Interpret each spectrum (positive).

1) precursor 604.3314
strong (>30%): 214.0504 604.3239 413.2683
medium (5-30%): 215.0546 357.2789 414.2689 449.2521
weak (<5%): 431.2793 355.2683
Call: Tentative composition C34H47NNaO7+. Confidence 0.64. Retention 6.3 min.
Peak assignments: 604.3239 C34H47NNaO7+ precursor | 355.2683 C24H35O2+
Structure candidates for C34H47NO7 [M+Na]+, most likely first: CC(CCC(=O)O)C1CCC2C3C(O)CC4CC(OC(=O)CC5C(=O)Nc6ccccc65)CCC4(C)C3CC(O)C12C (in silico) 23% | other 77%

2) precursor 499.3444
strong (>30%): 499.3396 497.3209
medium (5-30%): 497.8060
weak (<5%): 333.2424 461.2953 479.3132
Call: Tentative composition C24H52O8P+. This spectrum alone may not be enough to confirm it. Retention 6.4 min.

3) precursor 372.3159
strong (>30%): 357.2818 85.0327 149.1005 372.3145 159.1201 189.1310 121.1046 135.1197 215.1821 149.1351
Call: Tentative composition C21H42NO4+. Much of the strong signal is not assigned to this ion. Retention 6.4 min.

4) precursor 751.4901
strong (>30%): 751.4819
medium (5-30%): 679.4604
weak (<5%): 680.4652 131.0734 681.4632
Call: Tentative composition C36H72NaO14+. Another ion of the same compound would help confirm this. Confidence 0.74. Retention 6.4 min.

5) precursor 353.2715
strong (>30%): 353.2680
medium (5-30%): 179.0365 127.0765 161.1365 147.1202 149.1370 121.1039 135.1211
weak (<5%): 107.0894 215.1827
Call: Tentative composition C21H37O4+. This scan alone may not settle the call. Retention 6.4 min.

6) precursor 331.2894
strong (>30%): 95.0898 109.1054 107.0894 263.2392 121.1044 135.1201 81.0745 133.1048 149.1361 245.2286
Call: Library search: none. No confident formula. Retention 6.4 min.

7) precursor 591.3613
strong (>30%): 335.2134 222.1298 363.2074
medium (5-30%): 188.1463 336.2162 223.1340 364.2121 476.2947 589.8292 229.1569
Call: Tentative composition C34H47N4O5+. Confidence 0.63. Retention 6.5 min.
Peak assignments: 476.2947 C29H38N3O3+ | 335.2134 C22H27N2O+ | 229.1569 C11H21N2O3+ | 222.1298 C16H16N+ | 188.1463 C13H18N+

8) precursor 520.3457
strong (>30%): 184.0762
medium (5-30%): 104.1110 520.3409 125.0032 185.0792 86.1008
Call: C26H51NO7P+; most likely C26H50NO7P as [M+H]+. No structure assigned. Likely class: Glycerophospholipids. Confidence 0.98. Retention 6.5 min.
Peak assignments: 520.3409 C26H51NO7P+ precursor | 184.0762 C12H10NO+

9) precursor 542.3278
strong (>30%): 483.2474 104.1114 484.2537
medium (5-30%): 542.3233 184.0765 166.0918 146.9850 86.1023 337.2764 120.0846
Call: C26H50NNaO7P+; most likely C26H50NO7P as [M+Na]+. No structure assigned. Likely class: Glycerophospholipids. Confidence 0.93. Retention 6.5 min.
Peak assignments: 542.3233 C26H50NNaO7P+ precursor | 483.2474 C23H41NaO7P+ | 184.0765 C12H10NO+ | 146.9850 C4H4O4P+

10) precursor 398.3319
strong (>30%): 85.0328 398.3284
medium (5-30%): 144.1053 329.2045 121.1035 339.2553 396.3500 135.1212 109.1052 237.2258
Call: Tentative composition C23H44NO4+. This scan alone may not settle the call. Much of the strong signal is not assigned to this ion. Retention 6.5 min.

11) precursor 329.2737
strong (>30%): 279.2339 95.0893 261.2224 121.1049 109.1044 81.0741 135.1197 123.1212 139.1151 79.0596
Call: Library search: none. No confident formula. Retention 6.6 min.

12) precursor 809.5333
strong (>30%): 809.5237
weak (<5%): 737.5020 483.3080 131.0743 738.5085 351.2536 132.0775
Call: Tentative composition C39H78NaO15+. Another ion of the same compound would help confirm this. Confidence 0.69. Retention 6.7 min.
Peak assignments: 809.5237 C39H78NaO15+ precursor | 737.5020 C36H74NaO13+

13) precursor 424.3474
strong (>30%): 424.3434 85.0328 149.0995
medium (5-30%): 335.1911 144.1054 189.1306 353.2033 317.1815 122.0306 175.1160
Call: Tentative composition C25H46NO4+. This scan alone may not settle the call. Much of the strong signal is not assigned to this ion. Retention 6.7 min.

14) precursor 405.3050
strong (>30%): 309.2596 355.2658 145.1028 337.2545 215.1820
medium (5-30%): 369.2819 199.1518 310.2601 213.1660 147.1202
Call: [M+H]+ of C25H40O4; best candidate, uncertain: methyl (3alpha)-3-hydroxy-12-oxocholan-24-oate, COC(=O)CCC(C)C1CCC2C3CCC4CC(O)CCC4(C)C3CC(=O)C12C. Likely class: Steroids and steroid derivatives. Confidence 0.52. Retention 6.8 min.
Peak assignments: 369.2819 C25H37O2+ | 355.2658 C24H35O2+ | 337.2545 C24H33O+ | 309.2596 C23H33+ | 215.1820 C16H23+ | 213.1660 C16H21+ | 145.1028 C11H13+
Structure candidates for C25H40O4 [M+H]+, most likely first: methyl (3alpha)-3-hydroxy-12-oxocholan-24-oate, COC(=O)CCC(C)C1CCC2C3CCC4CC(O)CCC4(C)C3CC(=O)C12C 52% | COC1CCC2(C)C(CCC3C2CC(=O)C2(C)C(C(C)CCC(=O)O)CCC32)C1 9% | COC(=O)CCC(C)C1CCC2C3CCC4CCCCC4(C)C3C(O)C(=O)C12C 8% | COC(=O)CCC(C)C1CCC2C3C(=O)CC4CC(O)CCC4(C)C3CCC12C 4% | other 27%

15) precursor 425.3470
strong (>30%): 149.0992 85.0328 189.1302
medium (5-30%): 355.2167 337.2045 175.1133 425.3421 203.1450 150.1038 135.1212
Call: Tentative composition C29H45O2+. Much of the strong signal is not assigned to this ion. Retention 6.8 min.

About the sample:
Organism: Mus musculus
MS platform: impact
Extract: 50% methanol
Time: day 7 post-infection
Infection phase: post
Latitude and longitude as deposited: 32.84 N, 117.26 W
Health: Chagas disease (infected)
Treatment: Trypanosoma cruzi infection (CL+Luc)
Method: LC-MS C18 positive ESI, maXis Impact
Material: feces
Keywords: Chagas, fecal, Trypanosoma cruzi
